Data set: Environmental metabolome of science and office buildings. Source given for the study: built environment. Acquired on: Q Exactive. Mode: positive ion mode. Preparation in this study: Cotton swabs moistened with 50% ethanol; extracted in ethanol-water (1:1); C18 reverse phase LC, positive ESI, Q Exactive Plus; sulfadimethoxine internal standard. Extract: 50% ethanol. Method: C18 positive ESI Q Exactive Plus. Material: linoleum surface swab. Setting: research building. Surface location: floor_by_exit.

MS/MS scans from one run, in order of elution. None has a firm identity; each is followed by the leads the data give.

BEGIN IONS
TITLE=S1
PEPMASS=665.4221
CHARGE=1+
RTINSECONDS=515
59.0493 4 C3H7O+
89.0596 5
97.1011 4 C7H13+
125.0961 6 C8H13O+
211.0939 11 C9H16NaO4+
227.1273 6 C12H19O4+
311.2939 15 C20H39O2+
437.2135 7 C21H34NaO8+
477.3175 13 C26H46NaO6+
665.4223 100 C35H62NaO10+ precursor
END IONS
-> Ion formula probably C35H62NaO10+.

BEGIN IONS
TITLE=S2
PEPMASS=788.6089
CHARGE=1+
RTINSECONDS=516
57.0701 27 C4H9+
71.0855 32 C5H11+
73.0647 10 C4H9O+
85.1011 23 C6H13+
87.0440 12 C4H7O2+
89.0596 100 C4H9O2+
117.0908 10 C6H13O2+
130.0862 8
133.0858 55 C6H13O3+
177.1120 19 C8H17O4+
END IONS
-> Tentatively CCCCCCCCCCCCCCCCOCCOCCOCCOCCOCCOCCOCCOCCOCCOCCOCCOCCO or a related isomer (C40H82O13, [M+NH4]+). Class: Organooxygen compounds.
Structure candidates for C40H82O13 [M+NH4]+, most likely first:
CCCCCCCCCCCCCCCCOCCOCCOCCOCCOCCOCCOCCOCCOCCOCCOCCOCCO (0.38)
CCCCCCCCC(CCCCCC)COCCOCCOCCOCCOCCOCCOCCOCCOCCOCCOCCOCCO (0.05)
CCCCCCCCCCCCC(CC)COCCOCCOCCOCCOCCOCCOCCOCCOCCOCCOCCOCCO (0.04)
not listed (0.53)

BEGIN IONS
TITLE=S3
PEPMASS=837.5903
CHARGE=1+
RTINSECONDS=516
59.0494 3 C3H7O+
71.0857 2 C5H11+
81.0700 1 C6H9+
89.0598 3 C4H9O2+
107.0854 1 C8H11+
109.1010 1 C8H13+
133.0863 2 C6H13O3+
227.1277 1 C12H19O4+
717.5159 3 C39H73O11+
837.5928 100 C42H86NaO14+ precursor
END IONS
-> Tentatively CCCCCCCCCCCCCCCCOCCOCCOCCOCCOCCOCCOCCOCCOCCOCCOCCOCCOCCO or a related isomer (C42H86O14, [M+Na]+). Another ion of the same compound would help confirm this.

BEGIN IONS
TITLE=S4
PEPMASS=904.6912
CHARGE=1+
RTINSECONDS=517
100.0756 6
101.0960 11 C6H13O+
115.1116 70 C7H15O+
117.0908 36 C6H13O2+
156.1381 6 C9H18NO+
173.1533 100 C10H21O2+
174.1567 6
175.1326 8 C9H19O3+
231.1951 13 C13H27O3+
233.1742 4
END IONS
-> Ion formula probably C46H98NO15+.
Structure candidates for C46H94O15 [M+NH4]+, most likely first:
CCCCOCC(C)OCC(C)OCC(C)OCC(C)OCC(C)OCC(C)OCC(C)OCC(C)OCC(C)OCC(C)OCC(C)OCC(C)OCC(C)OCC(C)O (0.43)
CCCCOC(C)COC(C)COC(C)COC(C)COC(C)COC(C)COC(C)COC(C)COC(C)COC(C)COC(C)COC(C)COC(C)COC(C)CO (0.09)
not listed (0.48)

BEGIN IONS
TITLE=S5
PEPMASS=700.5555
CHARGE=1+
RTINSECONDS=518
57.0701 50 C4H9+
59.0493 13 C3H7O+
71.0855 54 C5H11+
85.1010 37 C6H13+
87.0440 11 C4H7O2+
89.0596 100 C4H9O2+
117.0908 9 C6H13O2+
130.0863 8
133.0858 60 C6H13O3+
177.1119 22 C8H17O4+
END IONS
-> Tentatively CCCCCCCCCCCCCCCCOCCOCCOCCOCCOCCOCCOCCOCCOCCOCCO or a related isomer (C36H74O11, [M+NH4]+).
Structure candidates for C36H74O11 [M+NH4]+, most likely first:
CCCCCCCCCCCCCCCCOCCOCCOCCOCCOCCOCCOCCOCCOCCOCCO (0.40)
not listed (0.60)

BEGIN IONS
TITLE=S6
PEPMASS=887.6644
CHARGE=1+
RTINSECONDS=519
100.0756 9
101.0961 14 C6H13O+
115.0752 9 C6H11O2+
115.1116 80 C7H15O+
117.0908 53 C6H13O2+
156.1379 8
173.1534 100 C10H21O2+
174.1566 6
175.1327 8 C9H19O3+
231.1954 6 C13H27O3+
END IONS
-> Ion formula probably C46H95O15+. Another ion of the same compound would help confirm this.

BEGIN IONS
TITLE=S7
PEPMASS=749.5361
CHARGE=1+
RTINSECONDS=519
57.0701 1 C4H9+
59.0494 2 C3H7O+
71.0854 1 C5H11+
81.0699 1 C6H9+
89.0597 2 C4H9O2+
107.0853 1 C8H11+
133.0856 1 C6H13O3+
629.4600 4
630.4600 1
749.5341 100 C38H78NaO12+ precursor
END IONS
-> Tentatively CCCCCCCCCCCCCCCCOCCOCCOCCOCCOCCOCCOCCOCCOCCOCCOCCO or a related isomer (C38H78O12, [M+Na]+). Another ion of the same compound would help confirm this.

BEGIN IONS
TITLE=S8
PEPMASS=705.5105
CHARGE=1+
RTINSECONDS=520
57.0701 1 C4H9+
59.0494 1 C3H7O+
71.0856 1 C5H11+
81.0698 1 C6H9+
89.0597 1 C4H9O2+
95.0854 1 C7H11+
125.0963 1 C8H13O+
227.1273 1 C12H19O4+
585.4341 3
705.5086 100 C36H74NaO11+ precursor
END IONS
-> Ion formula probably C36H74NaO11+. Another ion of the same compound would help confirm this.
